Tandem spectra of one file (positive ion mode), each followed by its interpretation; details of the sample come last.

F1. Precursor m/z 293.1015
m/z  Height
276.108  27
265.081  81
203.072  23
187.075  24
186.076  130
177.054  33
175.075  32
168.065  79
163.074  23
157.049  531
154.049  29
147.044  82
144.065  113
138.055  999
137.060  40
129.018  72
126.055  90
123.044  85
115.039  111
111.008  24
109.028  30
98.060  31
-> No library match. No confident formula. Small ions: 144.065 C6H10NO3+, 115.039 C5H7O3+. RT 2.2 min.

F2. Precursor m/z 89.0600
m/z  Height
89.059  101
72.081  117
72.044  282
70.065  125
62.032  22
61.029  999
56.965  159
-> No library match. No confident formula. Mass differences fit C2H4 to 61.029. Small ions: 61.029 C2H5O2+. RT 2.3 min.

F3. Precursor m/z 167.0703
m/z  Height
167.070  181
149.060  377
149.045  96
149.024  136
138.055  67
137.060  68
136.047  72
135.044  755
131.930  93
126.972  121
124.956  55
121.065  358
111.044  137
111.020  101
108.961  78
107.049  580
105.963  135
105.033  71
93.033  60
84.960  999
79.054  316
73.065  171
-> Likely formula C9H10O3 ([M+H]+, ion C9H11O3+). RT 2.2 min.
Ranked candidates for C9H10O3 [M+H]+: COC(C(=O)O)c1ccccc1: 16% | something else: 84%

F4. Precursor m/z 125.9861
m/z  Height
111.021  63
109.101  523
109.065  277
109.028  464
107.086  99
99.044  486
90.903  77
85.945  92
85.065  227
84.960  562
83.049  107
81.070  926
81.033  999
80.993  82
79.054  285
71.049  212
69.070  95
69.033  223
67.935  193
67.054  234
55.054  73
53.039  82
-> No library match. No confident formula. RT 2.2 min.

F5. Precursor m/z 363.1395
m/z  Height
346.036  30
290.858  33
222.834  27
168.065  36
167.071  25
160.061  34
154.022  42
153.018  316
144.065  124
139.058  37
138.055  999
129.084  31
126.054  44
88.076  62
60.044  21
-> Best ion formula, uncertain: C14H23N2O9+. RT 2.4 min.

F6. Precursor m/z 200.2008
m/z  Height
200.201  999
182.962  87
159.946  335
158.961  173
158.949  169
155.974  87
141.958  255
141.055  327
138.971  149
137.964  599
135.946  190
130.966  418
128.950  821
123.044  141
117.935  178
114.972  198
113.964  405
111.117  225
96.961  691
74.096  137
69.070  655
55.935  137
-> The ion is C12H26NO+. This scan alone may not settle the call. Some main peaks are unassigned, so the spectrum may be mixed. RT 2.4 min.

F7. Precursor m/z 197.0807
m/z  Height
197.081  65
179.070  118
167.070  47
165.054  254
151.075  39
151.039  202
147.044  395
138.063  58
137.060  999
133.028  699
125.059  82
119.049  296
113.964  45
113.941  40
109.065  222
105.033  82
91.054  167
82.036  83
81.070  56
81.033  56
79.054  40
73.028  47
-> The ion is C10H13O4+. This scan alone may not settle the call. RT 2.3 min.

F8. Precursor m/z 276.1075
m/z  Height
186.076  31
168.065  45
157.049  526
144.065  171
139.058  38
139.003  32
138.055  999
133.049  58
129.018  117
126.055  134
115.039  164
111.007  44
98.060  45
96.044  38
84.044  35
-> Likely N-Acetylmuramic Acid, CC(=O)NC1C(O)OC(CO)C(O)C1OC(C)C(=O)O (C11H19NO8, [M+H-H2O]+). Likely class: Organooxygen compounds. RT 2.4 min.
Ranked candidates: N-Acetylmuramic Acid, CC(=O)NC1C(O)OC(CO)C(O)C1OC(C)C(=O)O as [M+H-H2O]+: 72% | CC(O)=NC1C2OCC(O2)C(O)C1OC(C)C(=O)O as [M+H]+: 13% | something else: 15%

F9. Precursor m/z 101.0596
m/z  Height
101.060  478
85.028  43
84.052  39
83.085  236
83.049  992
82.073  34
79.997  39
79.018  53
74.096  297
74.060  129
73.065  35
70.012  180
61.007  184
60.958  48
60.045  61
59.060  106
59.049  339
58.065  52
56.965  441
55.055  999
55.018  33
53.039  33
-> Likely formula C5H8O2 ([M+H]+, ion C5H9O2+). This scan alone may not settle the call. RT 2.3 min.
Ranked candidates for C5H8O2 [M+H]+: Acetylacetone, CC(=O)CC(C)=O: 22% | 4-Oxopentanal, CC(=O)CCC=O: 10% | Glutaraldehyde, O=CCCCC=O: 6% | 5-valerolactone, O=C1CCCCO1: 6% | something else: 56%

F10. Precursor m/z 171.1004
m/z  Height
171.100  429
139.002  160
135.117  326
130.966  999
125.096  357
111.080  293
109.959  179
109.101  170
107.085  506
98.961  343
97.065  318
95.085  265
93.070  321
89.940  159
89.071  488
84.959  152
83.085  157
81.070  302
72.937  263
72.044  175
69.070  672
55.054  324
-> Best ion formula, uncertain: C9H15O3+. This scan alone may not settle the call. RT 2.2 min.

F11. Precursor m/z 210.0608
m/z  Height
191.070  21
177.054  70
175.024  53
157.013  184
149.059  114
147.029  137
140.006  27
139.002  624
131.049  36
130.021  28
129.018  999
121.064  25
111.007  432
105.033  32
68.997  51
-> Likely Citric acid, O=C(O)CC(O)(CC(=O)O)C(=O)O (C6H8O7, [M+NH4]+). RT 2.2 min.
Ranked candidates for C6H8O7 [M+NH4]+: Citric acid, O=C(O)CC(O)(CC(=O)O)C(=O)O: 82% | something else: 18%

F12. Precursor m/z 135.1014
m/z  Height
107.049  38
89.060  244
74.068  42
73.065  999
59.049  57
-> Likely 2-(2-Ethoxyethoxy)ethanol, CCOCCOCCO (C6H14O3, [M+H]+). Likely class: Organooxygen compounds. RT 2.3 min.
Ranked candidates for C6H14O3 [M+H]+: 2-(2-Ethoxyethoxy)ethanol, CCOCCOCCO: 80% | something else: 20%

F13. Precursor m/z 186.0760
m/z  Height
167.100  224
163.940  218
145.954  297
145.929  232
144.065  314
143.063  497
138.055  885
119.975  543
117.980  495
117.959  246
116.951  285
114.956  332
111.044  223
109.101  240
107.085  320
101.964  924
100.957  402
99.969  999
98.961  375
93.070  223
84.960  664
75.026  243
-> Best ion formula, uncertain: C8H12NO4+. The call may need more than this one scan. Some main peaks are unassigned, so the spectrum may be mixed. RT 2.3 min.

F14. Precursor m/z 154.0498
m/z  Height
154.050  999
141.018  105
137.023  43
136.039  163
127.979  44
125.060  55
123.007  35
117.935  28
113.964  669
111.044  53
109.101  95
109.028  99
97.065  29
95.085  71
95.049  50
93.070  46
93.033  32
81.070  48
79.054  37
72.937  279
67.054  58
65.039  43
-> Likely formula C7H7NO3 ([M+H]+, ion C7H8NO3+). RT 2.4 min.

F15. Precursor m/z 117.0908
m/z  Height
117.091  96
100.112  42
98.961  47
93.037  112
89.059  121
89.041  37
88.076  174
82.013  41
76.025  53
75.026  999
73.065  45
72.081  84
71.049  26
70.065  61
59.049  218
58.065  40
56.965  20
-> The ion is C6H13O2+. This scan alone may not settle the call. Some main peaks are unassigned, so the spectrum may be mixed. RT 2.3 min.

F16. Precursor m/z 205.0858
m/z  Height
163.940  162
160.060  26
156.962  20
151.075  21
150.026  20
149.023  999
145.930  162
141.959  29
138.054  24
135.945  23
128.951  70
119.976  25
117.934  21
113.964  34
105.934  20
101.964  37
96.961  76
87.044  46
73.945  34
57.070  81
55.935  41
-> Tentatively Monobutyl phthalate, CCCCOC(=O)c1ccccc1C(=O)O or a related isomer (C12H14O4, [M+H-H2O]+). RT 2.2 min.
Ranked candidates for C12H14O4 [M+H-H2O]+: Monobutyl phthalate, CCCCOC(=O)c1ccccc1C(=O)O: 27% | something else: 73%

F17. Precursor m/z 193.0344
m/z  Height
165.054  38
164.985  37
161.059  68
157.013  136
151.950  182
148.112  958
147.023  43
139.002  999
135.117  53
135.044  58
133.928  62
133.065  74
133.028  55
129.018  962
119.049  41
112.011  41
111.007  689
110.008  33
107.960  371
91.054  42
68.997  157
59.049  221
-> Tentatively Citric acid, O=C(O)CC(O)(CC(=O)O)C(=O)O or a related isomer (C6H8O7, [M+H]+). RT 2.4 min.
Ranked candidates for C6H8O7 [M+H]+: Citric acid, O=C(O)CC(O)(CC(=O)O)C(=O)O: 38% | 2-(dioxiran-3-ylmethyl)-2-hydroxybutanedioic acid, O=C(O)CC(O)(CC1OO1)C(=O)O: 8% | 2-[(3R)-3,5,5-trihydroxy-2-oxooxolan-3-yl]acetic acid, O=C(O)CC1(O)CC(O)(O)OC1=O: 5% | 2-(1-hydroperoxyethenyl)-2-hydroxybutanedioic acid, C=C(OO)C(O)(CC(=O)O)C(=O)O: 4% | something else: 45%

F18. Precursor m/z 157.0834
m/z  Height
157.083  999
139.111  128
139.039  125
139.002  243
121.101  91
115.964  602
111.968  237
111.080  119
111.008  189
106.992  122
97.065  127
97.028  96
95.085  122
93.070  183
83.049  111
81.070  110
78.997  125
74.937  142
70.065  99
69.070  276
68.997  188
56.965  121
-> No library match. No confident formula. RT 2.3 min.

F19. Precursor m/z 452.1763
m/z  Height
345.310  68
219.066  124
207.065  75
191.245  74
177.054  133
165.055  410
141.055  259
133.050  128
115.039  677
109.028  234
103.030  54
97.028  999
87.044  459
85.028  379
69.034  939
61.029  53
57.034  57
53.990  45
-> Tentatively COc1cc(OC2OC(COC3OCC(O)(CO)C3O)C(O)C(O)C2O)ccc1O or a related isomer (C18H26O12, [M+NH4]+). RT 2.2 min.
Ranked candidates for C18H26O12 [M+NH4]+: COc1cc(OC2OC(COC3OCC(O)(CO)C3O)C(O)C(O)C2O)ccc1O: 32% | COc1cc(OC2OC(CO)C(O)C(O)C2OC2OCC(O)(CO)C2O)ccc1O: 5% | something else: 63%

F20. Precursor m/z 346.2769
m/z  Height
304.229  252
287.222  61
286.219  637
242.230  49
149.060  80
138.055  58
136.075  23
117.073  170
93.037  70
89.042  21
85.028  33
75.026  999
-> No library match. Formula candidates: C19H40NO2S+ 0.20. Mass differences fit C3H6 to 304.229. RT 2.2 min.

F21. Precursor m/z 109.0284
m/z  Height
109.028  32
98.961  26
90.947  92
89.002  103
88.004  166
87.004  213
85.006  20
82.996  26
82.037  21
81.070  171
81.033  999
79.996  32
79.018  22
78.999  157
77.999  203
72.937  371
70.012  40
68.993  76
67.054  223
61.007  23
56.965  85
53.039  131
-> The ion is C6H5O2+. RT 2.4 min.

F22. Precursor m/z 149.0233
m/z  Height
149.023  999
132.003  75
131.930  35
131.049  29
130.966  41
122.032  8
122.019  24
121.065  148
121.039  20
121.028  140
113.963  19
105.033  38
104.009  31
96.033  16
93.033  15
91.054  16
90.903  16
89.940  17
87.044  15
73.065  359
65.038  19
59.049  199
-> Best ion formula, uncertain: C8H5O3+. Possibly formed in the source. RT 2.3 min.

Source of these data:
Listed for the study as a whole: Bacteria, Fungi
Acquired on: Q Exactive Plus
Material: wood shavings extract
Extract: 50% methanol soak
Method: reverse phase LC-MS/MS, Q Exactive Plus
Study: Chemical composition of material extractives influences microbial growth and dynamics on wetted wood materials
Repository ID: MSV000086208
